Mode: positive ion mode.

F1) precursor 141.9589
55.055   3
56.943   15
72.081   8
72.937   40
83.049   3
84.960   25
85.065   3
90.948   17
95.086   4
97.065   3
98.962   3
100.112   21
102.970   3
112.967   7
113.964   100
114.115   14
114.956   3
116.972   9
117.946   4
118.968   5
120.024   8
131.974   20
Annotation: Reads as inorganic or metal-containing ion. (p = 0.80). Retention 2.6 min.

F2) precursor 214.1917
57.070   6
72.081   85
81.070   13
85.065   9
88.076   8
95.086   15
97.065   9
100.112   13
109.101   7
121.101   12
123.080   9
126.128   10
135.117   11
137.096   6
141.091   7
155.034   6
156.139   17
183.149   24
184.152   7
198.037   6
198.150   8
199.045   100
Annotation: Mass differences fit CH5N to 183.149. By mass alone: 156.139 C9H18NO+, 126.128 C8H16N+, 109.101 C8H13+, 100.112 C6H14N+, 97.065 C6H9O+, 95.086 C7H11+, 88.076 C4H10NO+, 85.065 C5H9O+, 81.070 C6H9+, 72.081 C4H10N+, 57.070 C4H9+. Retention 2.8 min.

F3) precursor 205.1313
58.066   10 [C3H8N+]
72.081   25 [C4H10N+]
85.029   8
86.097   88 [C5H12N+]
87.044   33
88.039   12
90.977   13
99.104   18
109.065   15 [C7H9O+]
123.081   13 [C8H11O+]
126.128   100 [C8H16N+]
128.951   16
146.961   8
146.982   16
163.941   8
169.086   12
176.972   15
178.120   60 [C9H17NNaO+]
179.124   10
191.197   8
197.068   8
205.132   92 [precursor]
Annotation: Composition C10H18N2NaO+; not identified further. This scan alone may not settle the call. (p = 0.93). Retention 2.9 min.

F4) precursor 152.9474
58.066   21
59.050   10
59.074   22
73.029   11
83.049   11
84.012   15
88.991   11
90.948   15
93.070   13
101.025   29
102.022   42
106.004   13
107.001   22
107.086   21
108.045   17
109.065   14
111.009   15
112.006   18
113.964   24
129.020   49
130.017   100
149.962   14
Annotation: No confident match or formula. Retention 1.5 min.

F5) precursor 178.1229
57.071   4 [C4H9+]
58.066   17 [C3H8N+]
59.050   8 [C3H7O+]
73.029   8
81.907   3
88.022   9
90.948   6
91.054   12 [C7H7+]
103.875   3
105.034   21 [C7H5O+]
117.070   4 [C9H9+]
118.086   4
119.049   40 [C8H7O+]
121.065   5 [C8H9O+]
131.975   5
145.936   4
146.187   4
172.953   5
174.985   5
178.123   100 [precursor]
Annotation: Tentatively trimethyl(phenacyl)azanium, C[N+](C)(C)CC(=O)c1ccccc1 (C11H16NO, [M]+). (p = 0.52). Retention 2.2 min.
Structure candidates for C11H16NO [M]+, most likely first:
  trimethyl(phenacyl)azanium, C[N+](C)(C)CC(=O)c1ccccc1 0.52
  other 0.48

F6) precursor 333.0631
105.034   8 [C7H5O+]
149.060   100 [C9H9O2+]
150.063   14
333.063   21 [precursor]
Annotation: Likely Sulfadimethoxine, COc1cc(NS(=O)(=O)c2ccc(N)cc2)nc(OC)n1 (C12H14N4O4S, [M+Na]+). Likely class: Benzene and substituted derivatives. Another ion of the same compound would help confirm this. (p = 0.74). Retention 2.4 min.

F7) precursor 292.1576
55.055   10 [C4H7+]
57.034   9 [C3H5O+]
64.982   7
69.034   7 [C4H5O+]
69.070   38 [C5H9+]
84.045   9 [C4H6NO+]
90.977   9
90.997   8
95.086   13 [C7H11+]
105.034   100 [C7H5O+]
109.101   8 [C8H13+]
111.112   8
122.027   42 [C3H8NO2S+]
123.081   11 [C8H11O+]
126.128   9 [C8H16N+]
130.050   25 [C5H8NO3+]
151.112   9 [C10H15O+]
164.038   34 [C5H10NO3S+]
187.115   25 [C10H19OS+]
191.070   13
233.120   8 [C11H21O3S+]
237.113   15
Annotation: Ion C13H26NO4S+, likely [M+H]+ of C13H25NO4S; structure open. This scan alone may not settle the call. (p = 0.81). Retention 3.3 min.
Structure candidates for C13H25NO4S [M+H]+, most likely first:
  CCCCCCCC(O)SCC(NC(C)=O)C(=O)O (in silico) 0.07
  CCCCCC(CCO)SCC(NC(C)=O)C(=O)O (in silico) 0.03
  other 0.90

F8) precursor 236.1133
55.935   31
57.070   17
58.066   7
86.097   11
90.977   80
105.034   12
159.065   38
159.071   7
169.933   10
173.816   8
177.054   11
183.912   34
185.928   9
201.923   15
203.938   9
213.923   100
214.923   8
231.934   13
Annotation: Composition C9H18NO6+; not identified further. Much of the strong signal is not assigned to this ion. Retention 1.5 min.

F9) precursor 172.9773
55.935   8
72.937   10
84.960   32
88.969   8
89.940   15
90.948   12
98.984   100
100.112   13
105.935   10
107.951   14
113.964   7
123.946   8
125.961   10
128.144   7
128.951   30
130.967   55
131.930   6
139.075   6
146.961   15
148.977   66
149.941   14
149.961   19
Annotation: Reads as inorganic or metal-containing ion. (p = 0.80). Retention 1.5 min.

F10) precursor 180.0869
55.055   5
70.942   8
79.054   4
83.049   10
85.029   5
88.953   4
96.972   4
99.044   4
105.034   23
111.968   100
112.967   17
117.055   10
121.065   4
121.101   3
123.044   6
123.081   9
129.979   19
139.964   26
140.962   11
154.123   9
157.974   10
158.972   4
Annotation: Ion formula probably C6H14NO5+. The call may need more than this one scan. Much of the strong signal is not assigned to this ion. Retention 1.7 min.

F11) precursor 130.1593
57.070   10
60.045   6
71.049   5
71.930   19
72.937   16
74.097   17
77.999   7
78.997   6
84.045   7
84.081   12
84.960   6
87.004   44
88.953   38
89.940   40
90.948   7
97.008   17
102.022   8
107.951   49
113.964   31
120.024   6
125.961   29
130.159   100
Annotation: Ion formula probably C8H20N+. This scan alone may not settle the call. Much of the strong signal is not assigned to this ion. Retention 2.1 min.

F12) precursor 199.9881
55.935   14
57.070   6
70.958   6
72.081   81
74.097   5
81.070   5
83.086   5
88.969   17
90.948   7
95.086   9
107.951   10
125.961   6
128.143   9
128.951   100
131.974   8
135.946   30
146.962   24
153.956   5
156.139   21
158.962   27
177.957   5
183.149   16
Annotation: Reads as inorganic or metal-containing ion. (p = 0.80). Retention 2.4 min.

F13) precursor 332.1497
105.034   7 [C7H5O+]
149.060   100 [C9H9O2+]
150.063   11
Annotation: [M+NH4]+ of C18H18O5; probably Diethylene glycol dibenzoate, O=C(OCCOCCOC(=O)c1ccccc1)c1ccccc1 or a near isomer. Likely class: Benzene and substituted derivatives. (p = 0.89). Retention 2.1 min.
Structure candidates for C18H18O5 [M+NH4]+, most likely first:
  Diethylene glycol dibenzoate, O=C(OCCOCCOC(=O)c1ccccc1)c1ccccc1 0.49
  other 0.51

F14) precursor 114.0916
55.055   2 [C4H7+]
55.935   3
58.066   1 [C3H8N+]
60.045   2 [C2H6NO+]
67.030   1
68.050   3 [C4H6N+]
69.034   2 [C4H5O+]
69.070   5 [C5H9+]
70.066   4 [C4H8N+]
71.029   8
72.081   11 [C4H10N+]
72.937   10
73.065   1 [C4H9O+]
74.097   1
79.055   4 [C6H7+]
80.035   1
86.060   5 [C4H8NO+]
90.948   3
96.045   1
96.081   12 [C6H10N+]
97.065   4 [C6H9O+]
114.092   100 [precursor]
Annotation: Ion C6H12NO+, likely [M+H]+ of C6H11NO; structure open. (p = 0.84). Retention 2.7 min.
Structure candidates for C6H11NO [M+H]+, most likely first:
  3-iminohexan-2-one, CCCC(=N)C(C)=O 0.08
  2-Acetylpyrrolidine, CC(=O)C1CCCN1 0.05
  5-iminohexan-2-one, CC(=N)CCC(C)=O 0.03
  other 0.84

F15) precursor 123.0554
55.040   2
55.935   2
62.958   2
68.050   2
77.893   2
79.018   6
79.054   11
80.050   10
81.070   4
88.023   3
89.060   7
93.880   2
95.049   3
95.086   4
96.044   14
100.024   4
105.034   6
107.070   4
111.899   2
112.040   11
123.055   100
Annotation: Likely Nicotinamide, NC(=O)c1cccnc1 (C6H6N2O, [M+H]+). Retention 1.7 min.

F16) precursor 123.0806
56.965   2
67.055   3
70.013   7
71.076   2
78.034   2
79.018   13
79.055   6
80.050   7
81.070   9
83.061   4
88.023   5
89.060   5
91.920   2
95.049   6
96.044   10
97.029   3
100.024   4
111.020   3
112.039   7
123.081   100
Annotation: Composition C8H11O+; not identified further. Possibly formed in the source. Retention 2.4 min.

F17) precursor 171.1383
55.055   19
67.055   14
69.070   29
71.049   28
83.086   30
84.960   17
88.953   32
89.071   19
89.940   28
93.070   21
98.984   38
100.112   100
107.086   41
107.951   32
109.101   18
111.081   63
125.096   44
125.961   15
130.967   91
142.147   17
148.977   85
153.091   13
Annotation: Ion C10H19O2+, likely [M+H]+ of C10H18O2; structure open. Much of the strong signal is not assigned to this ion. Retention 2.3 min.

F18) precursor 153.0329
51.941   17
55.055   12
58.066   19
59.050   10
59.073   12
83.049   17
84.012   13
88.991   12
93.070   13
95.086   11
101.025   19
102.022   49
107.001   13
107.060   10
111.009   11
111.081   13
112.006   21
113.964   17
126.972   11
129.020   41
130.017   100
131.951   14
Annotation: Mass differences fit H3PO4 to 55.055. By mass alone: 59.050 C3H7O+, 58.066 C3H8N+, 55.055 C4H7+. Retention 2.2 min.

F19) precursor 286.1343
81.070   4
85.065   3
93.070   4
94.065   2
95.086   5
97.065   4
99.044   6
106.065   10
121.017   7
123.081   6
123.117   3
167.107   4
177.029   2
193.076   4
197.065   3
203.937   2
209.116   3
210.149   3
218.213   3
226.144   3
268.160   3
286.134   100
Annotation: By mass alone: 106.065 C7H8N+, 95.086 C7H11+, 94.065 C6H8N+, 93.070 C7H9+, 85.065 C5H9O+, 81.070 C6H9+. Retention 3.3 min.

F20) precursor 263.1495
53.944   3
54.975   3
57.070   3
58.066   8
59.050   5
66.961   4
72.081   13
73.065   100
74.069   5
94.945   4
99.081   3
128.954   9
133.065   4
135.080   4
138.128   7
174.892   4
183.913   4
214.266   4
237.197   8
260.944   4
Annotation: By mass alone: 138.128 C9H16N+, 73.065 C4H9O+, 72.081 C4H10N+, 59.050 C3H7O+, 58.066 C3H8N+. Retention 3.3 min.

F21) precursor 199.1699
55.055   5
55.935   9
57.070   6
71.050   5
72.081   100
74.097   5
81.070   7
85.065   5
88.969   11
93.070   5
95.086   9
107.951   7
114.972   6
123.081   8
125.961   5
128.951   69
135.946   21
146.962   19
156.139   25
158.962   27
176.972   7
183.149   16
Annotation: Ion formula probably C12H23O2+. Much of the strong signal is not assigned to this ion. Retention 2.9 min.

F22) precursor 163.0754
55.935   3
57.070   3
60.081   4
69.034   3
73.029   3
85.029   4 [C4H5O2+]
89.060   3
90.948   3
91.054   2
99.104   2
103.039   6
105.034   100 [C7H5O+]
106.037   8
116.071   11
117.055   3
118.968   3
119.975   2
163.075   28 [precursor]
Annotation: [M+H]+ of C10H10O2; a weak lead is Benzoylacetone, CC(=O)CC(=O)c1ccccc1 or something close to it. (p = 0.52). Retention 2.5 min.
Structure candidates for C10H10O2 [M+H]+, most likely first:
  Benzoylacetone, CC(=O)CC(=O)c1ccccc1 0.45
  other 0.55

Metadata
Organism: Mus musculus
Mass spectrometer: Q Exactive
Sample: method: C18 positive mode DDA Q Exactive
Project: Maternal Infant Mouse Antibiotics
